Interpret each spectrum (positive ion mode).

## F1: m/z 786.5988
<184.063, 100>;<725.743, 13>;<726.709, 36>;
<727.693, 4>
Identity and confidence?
Best ion formula, uncertain: C44H85NO8P+. It comes off at 20.5 min.

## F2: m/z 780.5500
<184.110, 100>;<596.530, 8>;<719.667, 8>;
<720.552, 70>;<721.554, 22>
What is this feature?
A weak lead: PC 36:5, C44H78NO8P, [M+H]+. This scan alone may not settle the call. (p = 0.64). It comes off at 17.6 min.

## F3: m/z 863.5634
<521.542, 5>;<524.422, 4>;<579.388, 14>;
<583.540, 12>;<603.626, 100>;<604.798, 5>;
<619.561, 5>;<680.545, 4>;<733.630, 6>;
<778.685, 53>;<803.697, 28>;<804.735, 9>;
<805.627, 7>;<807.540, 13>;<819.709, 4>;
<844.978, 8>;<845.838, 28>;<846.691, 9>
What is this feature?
Best ion formula, uncertain: C45H84O13P+. This scan alone may not settle the call. Some main peaks are unassigned, so the spectrum may be mixed. It comes off at 17.3 min.

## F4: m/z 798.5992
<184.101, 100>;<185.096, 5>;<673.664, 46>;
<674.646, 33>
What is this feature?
Best ion formula, uncertain: C45H85NO8P+. It comes off at 20.3 min.

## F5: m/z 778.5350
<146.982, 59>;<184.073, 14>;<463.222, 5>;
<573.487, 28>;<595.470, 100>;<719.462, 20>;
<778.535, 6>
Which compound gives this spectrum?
Mass differences fit C3H9N to 719.462. Best ion formula, uncertain: C42H78NNaO8P+. Likely class: Glycerophospholipids. (p = 0.51). It comes off at 18.0 min.

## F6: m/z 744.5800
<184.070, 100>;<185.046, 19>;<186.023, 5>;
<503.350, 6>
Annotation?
Best ion formula, uncertain: C42H81NO7P+. The selected precursor is its M+2 isotope peak. It comes off at 20.0 min.

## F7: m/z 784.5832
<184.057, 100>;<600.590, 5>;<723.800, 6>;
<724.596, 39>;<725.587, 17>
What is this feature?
Best ion formula, uncertain: C44H83NO8P+. It comes off at 20.3 min.

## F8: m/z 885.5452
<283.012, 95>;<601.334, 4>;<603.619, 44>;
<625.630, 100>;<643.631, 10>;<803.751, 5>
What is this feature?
Best ion formula, uncertain: C45H83NaO13P+. This scan alone may not settle the call. (p = 0.71). It comes off at 17.4 min.

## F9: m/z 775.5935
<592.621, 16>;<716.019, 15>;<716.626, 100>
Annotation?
Best ion formula, uncertain: C42H84N2O8P+. It comes off at 19.5 min.

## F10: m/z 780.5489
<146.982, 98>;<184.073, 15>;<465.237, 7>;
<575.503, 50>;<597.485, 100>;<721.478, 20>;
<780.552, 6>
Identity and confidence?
Mass differences fit C3H9N to 721.478. Fragment formulas: 721.478 C39H71NaO8P+, 575.503 C37H67O4+, 146.982 C2H5NaO4P+. Likely formula C42H80NO8P ([M+Na]+, ion C42H80NNaO8P+). Likely class: Glycerophospholipids. (p = 0.83). It comes off at 19.4 min.

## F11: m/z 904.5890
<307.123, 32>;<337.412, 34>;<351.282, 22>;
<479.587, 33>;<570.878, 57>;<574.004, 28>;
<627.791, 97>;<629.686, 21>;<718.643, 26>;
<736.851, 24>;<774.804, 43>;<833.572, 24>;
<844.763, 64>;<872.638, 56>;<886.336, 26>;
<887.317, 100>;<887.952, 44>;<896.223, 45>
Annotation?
Best ion formula, uncertain: C47H87NO13P+. Some main peaks are unassigned, so the spectrum may be mixed. It comes off at 17.2 min.

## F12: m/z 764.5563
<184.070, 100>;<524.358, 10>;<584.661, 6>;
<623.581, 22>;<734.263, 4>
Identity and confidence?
Best ion formula, uncertain: C44H79NO7P+. It comes off at 18.5 min.

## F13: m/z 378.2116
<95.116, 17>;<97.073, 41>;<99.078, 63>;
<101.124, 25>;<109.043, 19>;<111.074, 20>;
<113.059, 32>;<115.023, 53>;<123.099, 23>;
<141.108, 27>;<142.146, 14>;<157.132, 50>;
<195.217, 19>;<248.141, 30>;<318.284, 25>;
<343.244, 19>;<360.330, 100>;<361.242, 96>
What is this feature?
Best ion formula, uncertain: C17H32NO8+. This scan alone may not settle the call. It comes off at 17.8 min.

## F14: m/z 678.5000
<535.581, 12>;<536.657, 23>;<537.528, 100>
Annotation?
Likely inorganic or metal-containing ion. This scan alone may not settle the call. (p = 0.78). It comes off at 18.1 min.

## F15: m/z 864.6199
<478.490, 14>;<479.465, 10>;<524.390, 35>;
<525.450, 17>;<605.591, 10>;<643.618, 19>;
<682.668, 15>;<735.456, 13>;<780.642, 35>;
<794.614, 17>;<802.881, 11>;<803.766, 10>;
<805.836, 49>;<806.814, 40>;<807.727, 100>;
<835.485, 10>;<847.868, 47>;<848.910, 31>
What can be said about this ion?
Best ion formula, uncertain: C46H90NO11S+. This scan alone may not settle the call. Some main peaks are unassigned, so the spectrum may be mixed. It comes off at 17.5 min.

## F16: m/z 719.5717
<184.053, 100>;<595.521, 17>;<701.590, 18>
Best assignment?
A weak lead: SM 34:1;O3, C39H79N2O7P, [M+H]+. This scan alone may not settle the call. (p = 0.57). It comes off at 17.5 min.

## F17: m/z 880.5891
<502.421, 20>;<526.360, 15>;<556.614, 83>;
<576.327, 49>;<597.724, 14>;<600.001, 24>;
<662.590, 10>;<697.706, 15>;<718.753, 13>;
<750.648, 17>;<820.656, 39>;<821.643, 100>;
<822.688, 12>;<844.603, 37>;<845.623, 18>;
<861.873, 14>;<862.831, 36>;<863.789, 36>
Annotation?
Best ion formula, uncertain: C45H87NO13P+. Some main peaks are unassigned, so the spectrum may be mixed. It comes off at 17.3 min.

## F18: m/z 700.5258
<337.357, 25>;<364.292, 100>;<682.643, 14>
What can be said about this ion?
Ion formula C39H75NO7P+; adduct and structure open. This scan alone may not settle the call. It comes off at 20.6 min.

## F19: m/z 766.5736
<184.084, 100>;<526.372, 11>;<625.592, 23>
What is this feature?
Best ion formula, uncertain: C44H81NO7P+. It comes off at 19.7 min.

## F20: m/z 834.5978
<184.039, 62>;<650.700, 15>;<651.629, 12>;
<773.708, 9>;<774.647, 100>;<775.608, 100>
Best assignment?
Best ion formula, uncertain: C48H85NO8P+. It comes off at 19.9 min.

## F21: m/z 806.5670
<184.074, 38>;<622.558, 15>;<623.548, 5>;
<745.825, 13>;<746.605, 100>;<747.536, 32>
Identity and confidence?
Best ion formula, uncertain: C46H81NO8P+. This scan alone may not settle the call. Some main peaks are unassigned, so the spectrum may be mixed. It comes off at 17.7 min.

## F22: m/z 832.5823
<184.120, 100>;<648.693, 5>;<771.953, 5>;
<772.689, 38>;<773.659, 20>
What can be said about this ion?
Best ion formula, uncertain: C48H83NO8P+. This scan alone may not settle the call. Some main peaks are unassigned, so the spectrum may be mixed. It comes off at 18.8 min.

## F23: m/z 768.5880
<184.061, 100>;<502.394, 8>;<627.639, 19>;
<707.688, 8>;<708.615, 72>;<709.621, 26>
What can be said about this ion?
Best ion formula, uncertain: C44H83NO7P+. This scan alone may not settle the call. It comes off at 20.3 min.

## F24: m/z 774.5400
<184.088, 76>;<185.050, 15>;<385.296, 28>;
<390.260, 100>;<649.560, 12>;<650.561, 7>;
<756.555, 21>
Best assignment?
Best ion formula, uncertain: C45H77NO7P+. This scan alone may not settle the call. It comes off at 20.0 min.

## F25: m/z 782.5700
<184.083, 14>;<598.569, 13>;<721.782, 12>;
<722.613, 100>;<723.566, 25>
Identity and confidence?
Best ion formula, uncertain: C44H81NO8P+. This scan alone may not settle the call. Some main peaks are unassigned, so the spectrum may be mixed. It comes off at 19.2 min.

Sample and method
Mass spectrometer: LTQ Velos ETD
Sample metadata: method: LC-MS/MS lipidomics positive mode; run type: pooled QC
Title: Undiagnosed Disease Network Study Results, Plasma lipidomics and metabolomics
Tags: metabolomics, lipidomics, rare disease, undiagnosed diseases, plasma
